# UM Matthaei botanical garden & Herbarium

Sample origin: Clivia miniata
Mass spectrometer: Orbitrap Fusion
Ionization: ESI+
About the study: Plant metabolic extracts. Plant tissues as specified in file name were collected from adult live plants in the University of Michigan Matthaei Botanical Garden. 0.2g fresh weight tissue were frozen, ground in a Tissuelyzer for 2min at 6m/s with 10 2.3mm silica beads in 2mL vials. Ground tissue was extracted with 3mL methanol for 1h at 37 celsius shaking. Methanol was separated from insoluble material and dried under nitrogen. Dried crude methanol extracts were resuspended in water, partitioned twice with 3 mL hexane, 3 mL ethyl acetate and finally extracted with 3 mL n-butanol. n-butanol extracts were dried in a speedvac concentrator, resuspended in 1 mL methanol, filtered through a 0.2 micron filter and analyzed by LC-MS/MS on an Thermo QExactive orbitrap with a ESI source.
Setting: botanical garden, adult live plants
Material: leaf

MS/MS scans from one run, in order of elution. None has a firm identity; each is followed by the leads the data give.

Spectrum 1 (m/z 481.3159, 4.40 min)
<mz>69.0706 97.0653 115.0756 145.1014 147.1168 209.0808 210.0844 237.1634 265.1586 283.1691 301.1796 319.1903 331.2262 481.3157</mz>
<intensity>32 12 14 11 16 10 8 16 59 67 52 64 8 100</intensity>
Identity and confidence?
Ion C27H45O7+, likely [M+H]+ of C27H44O7; structure open. Estimated probability 0.89.
Peak assignments: 481.3157: C27H45O7+ precursor; 331.2262: C21H31O3+; 319.1903: C19H27O4+; 237.1634: C18H21+; 209.0808: C11H13O4+; 147.1168: C11H15+; 145.1014: C11H13+; 115.0756: C6H11O2+; 97.0653: C6H9O+; 69.0706: C5H9+

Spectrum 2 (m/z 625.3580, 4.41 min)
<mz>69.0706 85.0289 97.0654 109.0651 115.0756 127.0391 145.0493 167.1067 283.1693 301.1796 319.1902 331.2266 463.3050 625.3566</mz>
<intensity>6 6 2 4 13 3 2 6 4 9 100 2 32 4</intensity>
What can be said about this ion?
Ion C33H53O11+, likely [M+H]+ of C33H52O11; structure open. Likely class: Steroids and steroid derivatives. Estimated probability 0.86.
Peak assignments: 625.3566: C33H53O11+ precursor; 463.3050: C27H43O6+; 319.1902: C19H27O4+; 301.1796: C19H25O3+; 167.1067: C10H15O2+; 115.0756: C6H11O2+; 85.0289: C4H5O2+; 69.0706: C5H9+

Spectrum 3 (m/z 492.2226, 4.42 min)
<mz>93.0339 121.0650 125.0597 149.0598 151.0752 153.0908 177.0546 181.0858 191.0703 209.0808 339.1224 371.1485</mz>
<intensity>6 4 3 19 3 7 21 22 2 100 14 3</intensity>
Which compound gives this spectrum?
Ion C25H34NO9+, likely [M+NH4]+ of C25H30O9; structure open. Estimated probability 0.89.
Peak assignments: 209.0808: C11H13O4+; 181.0858: C10H13O3+; 177.0546: C10H9O3+; 153.0908: C9H13O2+; 149.0598: C9H9O2+; 121.0650: C8H9O+; 93.0339: C6H5O+

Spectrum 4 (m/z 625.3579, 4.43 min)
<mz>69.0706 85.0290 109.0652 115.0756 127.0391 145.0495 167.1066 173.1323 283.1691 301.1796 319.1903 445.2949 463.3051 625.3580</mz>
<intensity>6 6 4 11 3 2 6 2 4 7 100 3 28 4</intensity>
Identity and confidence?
Ion C33H53O11+, likely [M+H]+ of C33H52O11; structure open. Likely class: Steroids and steroid derivatives. Estimated probability 0.86.
Peak assignments: 625.3580: C33H53O11+ precursor; 463.3051: C27H43O6+; 319.1903: C19H27O4+; 301.1796: C19H25O3+; 167.1066: C10H15O2+; 115.0756: C6H11O2+; 85.0290: C4H5O2+; 69.0706: C5H9+

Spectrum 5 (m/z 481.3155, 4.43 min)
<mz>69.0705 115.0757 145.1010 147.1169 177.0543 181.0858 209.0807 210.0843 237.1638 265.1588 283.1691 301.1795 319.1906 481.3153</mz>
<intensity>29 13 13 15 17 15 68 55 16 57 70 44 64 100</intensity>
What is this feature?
Ion C27H45O7+, likely [M+H]+ of C27H44O7; structure open. Estimated probability 0.88.
Peak assignments: 481.3153: C27H45O7+ precursor; 319.1906: C19H27O4+; 237.1638: C18H21+; 209.0807: C11H13O4+; 181.0858: C10H13O3+; 177.0543: C10H9O3+; 147.1169: C11H15+; 145.1010: C11H13+; 115.0757: C6H11O2+; 69.0705: C5H9+

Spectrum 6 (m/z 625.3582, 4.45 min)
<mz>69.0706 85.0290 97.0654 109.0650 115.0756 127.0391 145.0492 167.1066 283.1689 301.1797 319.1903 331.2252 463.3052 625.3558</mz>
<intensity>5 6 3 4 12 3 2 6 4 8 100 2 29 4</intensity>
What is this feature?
Ion C33H53O11+, likely [M+H]+ of C33H52O11; structure open. Likely class: Steroids and steroid derivatives. Estimated probability 0.86.
Peak assignments: 625.3558: C33H53O11+ precursor; 463.3052: C27H43O6+; 319.1903: C19H27O4+; 301.1797: C19H25O3+; 283.1689: C19H23O2+; 167.1066: C10H15O2+; 115.0756: C6H11O2+; 85.0290: C4H5O2+; 69.0706: C5H9+

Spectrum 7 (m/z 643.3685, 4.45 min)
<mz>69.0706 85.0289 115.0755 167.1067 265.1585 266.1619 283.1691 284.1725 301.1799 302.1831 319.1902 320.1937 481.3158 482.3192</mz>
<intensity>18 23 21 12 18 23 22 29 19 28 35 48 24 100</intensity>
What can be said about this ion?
Ion C33H55O12+, likely [M+H]+ of C33H54O12; structure open.

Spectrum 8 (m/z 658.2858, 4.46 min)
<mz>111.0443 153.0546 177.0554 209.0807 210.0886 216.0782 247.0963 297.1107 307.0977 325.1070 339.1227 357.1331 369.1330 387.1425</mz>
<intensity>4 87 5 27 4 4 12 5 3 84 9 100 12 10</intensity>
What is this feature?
Ion C34H44NO12+, likely [M+NH4]+ of C34H40O12; structure open. Estimated probability 0.84.
Peak assignments: 387.1425: C21H23O7+; 369.1330: C21H21O6+; 357.1331: C20H21O6+; 339.1227: C20H19O5+; 325.1070: C19H17O5+; 247.0963: C14H15O4+; 209.0807: C11H13O4+; 177.0554: C10H9O3+; 153.0546: C8H9O3+

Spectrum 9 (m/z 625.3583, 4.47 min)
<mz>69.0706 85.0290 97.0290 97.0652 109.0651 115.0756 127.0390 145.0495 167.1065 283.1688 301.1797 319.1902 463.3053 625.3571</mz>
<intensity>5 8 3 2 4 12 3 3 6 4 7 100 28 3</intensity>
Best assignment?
Ion C33H53O11+, likely [M+H]+ of C33H52O11; structure open. Likely class: Steroids and steroid derivatives. Estimated probability 0.86.
Peak assignments: 625.3571: C33H53O11+ precursor; 463.3053: C27H43O6+; 319.1902: C19H27O4+; 301.1797: C19H25O3+; 167.1065: C10H15O2+; 115.0756: C6H11O2+; 85.0290: C4H5O2+; 69.0706: C5H9+

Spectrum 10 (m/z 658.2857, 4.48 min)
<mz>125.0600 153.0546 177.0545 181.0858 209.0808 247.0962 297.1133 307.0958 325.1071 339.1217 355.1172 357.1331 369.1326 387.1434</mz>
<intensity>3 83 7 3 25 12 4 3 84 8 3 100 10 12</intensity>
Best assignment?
Ion C34H44NO12+, likely [M+NH4]+ of C34H40O12; structure open. Estimated probability 0.84.
Peak assignments: 387.1434: C21H23O7+; 369.1326: C21H21O6+; 357.1331: C20H21O6+; 339.1217: C20H19O5+; 325.1071: C19H17O5+; 297.1133: C18H17O4+; 247.0962: C14H15O4+; 209.0808: C11H13O4+; 177.0545: C10H9O3+; 153.0546: C8H9O3+

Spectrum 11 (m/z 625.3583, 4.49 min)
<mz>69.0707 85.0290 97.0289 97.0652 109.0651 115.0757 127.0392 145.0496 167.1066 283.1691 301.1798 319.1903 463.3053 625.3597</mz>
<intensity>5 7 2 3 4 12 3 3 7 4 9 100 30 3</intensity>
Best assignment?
Ion C33H53O11+, likely [M+H]+ of C33H52O11; structure open. Likely class: Steroids and steroid derivatives. Estimated probability 0.86.
Peak assignments: 625.3597: C33H53O11+ precursor; 463.3053: C27H43O6+; 319.1903: C19H27O4+; 301.1798: C19H25O3+; 283.1691: C19H23O2+; 167.1066: C10H15O2+; 115.0757: C6H11O2+; 109.0651: C7H9O+; 85.0290: C4H5O2+; 69.0707: C5H9+

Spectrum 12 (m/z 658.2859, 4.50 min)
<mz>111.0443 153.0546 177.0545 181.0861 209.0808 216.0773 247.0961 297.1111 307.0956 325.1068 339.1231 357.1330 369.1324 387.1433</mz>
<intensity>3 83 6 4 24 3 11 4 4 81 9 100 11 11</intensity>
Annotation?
Ion C34H44NO12+, likely [M+NH4]+ of C34H40O12; structure open. Estimated probability 0.84.
Peak assignments: 387.1433: C21H23O7+; 369.1324: C21H21O6+; 357.1330: C20H21O6+; 339.1231: C20H19O5+; 325.1068: C19H17O5+; 247.0961: C14H15O4+; 209.0808: C11H13O4+; 181.0861: C10H13O3+; 177.0545: C10H9O3+; 153.0546: C8H9O3+

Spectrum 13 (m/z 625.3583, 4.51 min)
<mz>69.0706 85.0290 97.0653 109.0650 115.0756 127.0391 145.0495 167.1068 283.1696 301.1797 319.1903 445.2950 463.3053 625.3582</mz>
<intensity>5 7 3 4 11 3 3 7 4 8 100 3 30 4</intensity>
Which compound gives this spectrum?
Ion C33H53O11+, likely [M+H]+ of C33H52O11; structure open. Likely class: Steroids and steroid derivatives. Estimated probability 0.86.
Peak assignments: 625.3582: C33H53O11+ precursor; 463.3053: C27H43O6+; 319.1903: C19H27O4+; 301.1797: C19H25O3+; 283.1696: C19H23O2+; 167.1068: C10H15O2+; 115.0756: C6H11O2+; 85.0290: C4H5O2+; 69.0706: C5H9+

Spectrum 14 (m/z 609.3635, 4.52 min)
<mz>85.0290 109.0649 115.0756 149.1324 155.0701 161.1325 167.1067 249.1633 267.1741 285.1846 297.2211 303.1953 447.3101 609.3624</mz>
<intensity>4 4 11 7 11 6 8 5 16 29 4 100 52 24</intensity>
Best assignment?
Ion C33H53O10+, likely [M+H]+ of C33H52O10; structure open. Estimated probability 0.77.
Peak assignments: 609.3624: C33H53O10+ precursor; 447.3101: C27H43O5+; 303.1953: C19H27O3+; 285.1846: C19H25O2+; 267.1741: C19H23O+; 249.1633: C19H21+; 167.1067: C10H15O2+; 161.1325: C12H17+; 155.0701: C8H11O3+; 149.1324: C11H17+; 115.0756: C6H11O2+; 109.0649: C7H9O+; 85.0290: C4H5O2+

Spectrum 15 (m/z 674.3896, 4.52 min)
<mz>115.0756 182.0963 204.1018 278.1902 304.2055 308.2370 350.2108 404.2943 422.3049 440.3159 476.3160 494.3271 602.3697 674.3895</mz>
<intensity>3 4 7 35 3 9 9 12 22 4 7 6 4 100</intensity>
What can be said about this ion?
Precursor loses C6H12O6 to 494.3271. Formula candidates: C37H56NO10+, score 0.72. Under C37H56NO10+: assigned ions: 602.3697 C34H52NO8+, 494.3271 C31H44NO4+, 476.3160 C31H42NO3+, 440.3159 C28H42NO3+, 422.3049 C28H40NO2+, 404.2943 C28H38NO+, 350.2108 C23H28NO2+, 308.2370 C22H30N+, 304.2055 C22H26N+, 278.1902 C20H24N+, 204.1018 C12H14NO2+, 182.0963 C13H12N+, 115.0756 C6H11O2+. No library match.

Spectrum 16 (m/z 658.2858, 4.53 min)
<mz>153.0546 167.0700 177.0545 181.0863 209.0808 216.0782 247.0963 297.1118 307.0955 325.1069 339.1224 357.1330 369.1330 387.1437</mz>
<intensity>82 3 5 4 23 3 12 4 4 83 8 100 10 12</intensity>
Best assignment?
Ion C34H44NO12+, likely [M+NH4]+ of C34H40O12; structure open. Estimated probability 0.84.
Peak assignments: 387.1437: C21H23O7+; 369.1330: C21H21O6+; 357.1330: C20H21O6+; 339.1224: C20H19O5+; 325.1069: C19H17O5+; 297.1118: C18H17O4+; 247.0963: C14H15O4+; 209.0808: C11H13O4+; 177.0545: C10H9O3+; 153.0546: C8H9O3+

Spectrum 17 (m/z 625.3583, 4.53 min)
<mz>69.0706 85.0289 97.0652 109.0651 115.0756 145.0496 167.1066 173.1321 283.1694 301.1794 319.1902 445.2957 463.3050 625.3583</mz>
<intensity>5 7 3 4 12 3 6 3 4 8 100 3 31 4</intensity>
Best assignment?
Ion C33H53O11+, likely [M+H]+ of C33H52O11; structure open. Likely class: Steroids and steroid derivatives. Estimated probability 0.86.
Peak assignments: 625.3583: C33H53O11+ precursor; 463.3050: C27H43O6+; 319.1902: C19H27O4+; 301.1794: C19H25O3+; 283.1694: C19H23O2+; 167.1066: C10H15O2+; 115.0756: C6H11O2+; 109.0651: C7H9O+; 85.0289: C4H5O2+; 69.0706: C5H9+

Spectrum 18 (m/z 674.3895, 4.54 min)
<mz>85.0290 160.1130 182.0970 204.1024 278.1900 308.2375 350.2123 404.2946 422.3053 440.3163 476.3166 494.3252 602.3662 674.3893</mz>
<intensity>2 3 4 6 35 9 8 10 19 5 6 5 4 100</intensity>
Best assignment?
Precursor loses C6H12O6 to 494.3252. Small ions: 160.1130 C11H14N+, 85.0290 C4H5O2+. Formula candidates: C37H56NO10+, score 0.49. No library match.

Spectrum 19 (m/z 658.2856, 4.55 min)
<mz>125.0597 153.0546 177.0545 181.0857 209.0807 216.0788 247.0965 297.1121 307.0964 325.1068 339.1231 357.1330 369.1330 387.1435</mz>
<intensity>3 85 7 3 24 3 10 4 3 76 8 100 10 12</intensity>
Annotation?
Ion C34H44NO12+, likely [M+NH4]+ of C34H40O12; structure open. Estimated probability 0.84.
Peak assignments: 387.1435: C21H23O7+; 369.1330: C21H21O6+; 357.1330: C20H21O6+; 339.1231: C20H19O5+; 325.1068: C19H17O5+; 247.0965: C14H15O4+; 209.0807: C11H13O4+; 177.0545: C10H9O3+; 153.0546: C8H9O3+

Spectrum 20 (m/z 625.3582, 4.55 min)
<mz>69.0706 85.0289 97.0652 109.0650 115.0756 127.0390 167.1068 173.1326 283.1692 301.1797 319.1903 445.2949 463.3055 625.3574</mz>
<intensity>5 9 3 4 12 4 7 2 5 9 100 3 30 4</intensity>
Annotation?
Ion C33H53O11+, likely [M+H]+ of C33H52O11; structure open. Likely class: Steroids and steroid derivatives. Estimated probability 0.86.
Peak assignments: 625.3574: C33H53O11+ precursor; 463.3055: C27H43O6+; 319.1903: C19H27O4+; 301.1797: C19H25O3+; 283.1692: C19H23O2+; 167.1068: C10H15O2+; 115.0756: C6H11O2+; 109.0650: C7H9O+; 85.0289: C4H5O2+; 69.0706: C5H9+

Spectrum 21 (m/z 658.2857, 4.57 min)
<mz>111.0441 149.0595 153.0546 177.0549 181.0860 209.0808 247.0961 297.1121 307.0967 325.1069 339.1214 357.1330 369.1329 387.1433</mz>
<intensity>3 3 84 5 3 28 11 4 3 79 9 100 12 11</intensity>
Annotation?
Ion C34H44NO12+, likely [M+NH4]+ of C34H40O12; structure open. Estimated probability 0.84.
Peak assignments: 387.1433: C21H23O7+; 369.1329: C21H21O6+; 357.1330: C20H21O6+; 339.1214: C20H19O5+; 325.1069: C19H17O5+; 297.1121: C18H17O4+; 247.0961: C14H15O4+; 209.0808: C11H13O4+; 177.0549: C10H9O3+; 153.0546: C8H9O3+

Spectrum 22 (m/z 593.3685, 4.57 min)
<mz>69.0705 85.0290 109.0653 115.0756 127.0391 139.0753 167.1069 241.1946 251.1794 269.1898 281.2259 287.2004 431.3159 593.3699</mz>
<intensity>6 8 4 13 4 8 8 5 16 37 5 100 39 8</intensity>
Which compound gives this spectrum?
Ion C33H53O9+, likely [M+H]+ of C33H52O9; structure open. Likely class: Steroids and steroid derivatives. Estimated probability 0.74.
Peak assignments: 593.3699: C33H53O9+ precursor; 431.3159: C27H43O4+; 287.2004: C19H27O2+; 281.2259: C21H29+; 269.1898: C19H25O+; 251.1794: C19H23+; 241.1946: C18H25+; 167.1069: C10H15O2+; 139.0753: C8H11O2+; 127.0391: C6H7O3+; 115.0756: C6H11O2+; 85.0290: C4H5O2+; 69.0705: C5H9+

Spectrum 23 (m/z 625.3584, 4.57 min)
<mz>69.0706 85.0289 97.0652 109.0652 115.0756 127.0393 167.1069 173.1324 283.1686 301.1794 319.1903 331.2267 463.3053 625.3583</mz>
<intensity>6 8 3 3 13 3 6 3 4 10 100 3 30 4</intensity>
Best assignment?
Ion C33H53O11+, likely [M+H]+ of C33H52O11; structure open. Likely class: Steroids and steroid derivatives. Estimated probability 0.86.
Peak assignments: 625.3583: C33H53O11+ precursor; 463.3053: C27H43O6+; 319.1903: C19H27O4+; 301.1794: C19H25O3+; 167.1069: C10H15O2+; 115.0756: C6H11O2+; 85.0289: C4H5O2+; 69.0706: C5H9+

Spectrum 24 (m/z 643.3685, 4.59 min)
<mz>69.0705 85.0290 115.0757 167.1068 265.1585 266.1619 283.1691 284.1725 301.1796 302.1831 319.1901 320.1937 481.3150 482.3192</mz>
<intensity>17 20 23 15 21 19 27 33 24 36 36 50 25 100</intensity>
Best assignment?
Ion C33H55O12+, likely [M+H]+ of C33H54O12; structure open.

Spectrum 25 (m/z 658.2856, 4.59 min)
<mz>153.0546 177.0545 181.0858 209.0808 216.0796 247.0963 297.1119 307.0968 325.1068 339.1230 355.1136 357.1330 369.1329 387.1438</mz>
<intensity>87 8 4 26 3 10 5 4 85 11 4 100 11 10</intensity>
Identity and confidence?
Ion C34H44NO12+, likely [M+NH4]+ of C34H40O12; structure open. Estimated probability 0.84.
Peak assignments: 387.1438: C21H23O7+; 369.1329: C21H21O6+; 357.1330: C20H21O6+; 355.1136: C27H15O+; 339.1230: C20H19O5+; 325.1068: C19H17O5+; 297.1119: C18H17O4+; 247.0963: C14H15O4+; 209.0808: C11H13O4+; 177.0545: C10H9O3+; 153.0546: C8H9O3+

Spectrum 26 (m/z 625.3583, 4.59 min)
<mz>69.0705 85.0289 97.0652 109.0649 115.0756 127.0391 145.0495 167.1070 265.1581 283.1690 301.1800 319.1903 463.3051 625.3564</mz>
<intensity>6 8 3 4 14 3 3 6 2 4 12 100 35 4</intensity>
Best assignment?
Ion C33H53O11+, likely [M+H]+ of C33H52O11; structure open. Likely class: Steroids and steroid derivatives. Estimated probability 0.86.
Peak assignments: 625.3564: C33H53O11+ precursor; 463.3051: C27H43O6+; 319.1903: C19H27O4+; 301.1800: C19H25O3+; 283.1690: C19H23O2+; 167.1070: C10H15O2+; 115.0756: C6H11O2+; 85.0289: C4H5O2+; 69.0705: C5H9+

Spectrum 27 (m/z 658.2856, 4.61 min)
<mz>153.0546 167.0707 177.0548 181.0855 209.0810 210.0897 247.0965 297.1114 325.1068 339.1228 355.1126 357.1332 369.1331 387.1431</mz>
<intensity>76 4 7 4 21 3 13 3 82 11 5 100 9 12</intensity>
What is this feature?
Ion C34H44NO12+, likely [M+NH4]+ of C34H40O12; structure open. Estimated probability 0.84.
Peak assignments: 387.1431: C21H23O7+; 369.1331: C21H21O6+; 357.1332: C20H21O6+; 355.1126: C27H15O+; 339.1228: C20H19O5+; 325.1068: C19H17O5+; 247.0965: C14H15O4+; 209.0810: C11H13O4+; 177.0548: C10H9O3+; 167.0707: C9H11O3+; 153.0546: C8H9O3+

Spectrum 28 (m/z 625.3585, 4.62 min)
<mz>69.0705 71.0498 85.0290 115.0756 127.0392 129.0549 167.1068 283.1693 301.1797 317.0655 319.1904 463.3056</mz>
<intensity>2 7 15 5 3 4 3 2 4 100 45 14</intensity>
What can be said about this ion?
Best ion formula, uncertain: C33H53O11+. Estimated probability 0.51.
Peak assignments: 463.3056: C27H43O6+; 319.1904: C19H27O4+; 317.0655: C16H13O7+; 301.1797: C19H25O3+; 115.0756: C6H11O2+; 85.0290: C4H5O2+; 71.0498: C4H7O+

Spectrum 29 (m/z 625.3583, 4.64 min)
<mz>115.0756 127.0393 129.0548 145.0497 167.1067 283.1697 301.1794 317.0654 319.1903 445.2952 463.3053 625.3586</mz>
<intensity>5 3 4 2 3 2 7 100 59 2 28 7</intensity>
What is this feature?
Best ion formula, uncertain: C33H53O11+. Estimated probability 0.51.
Peak assignments: 625.3586: C33H53O11+ precursor; 463.3053: C27H43O6+; 319.1903: C19H27O4+; 317.0654: C16H13O7+; 301.1794: C19H25O3+; 115.0756: C6H11O2+
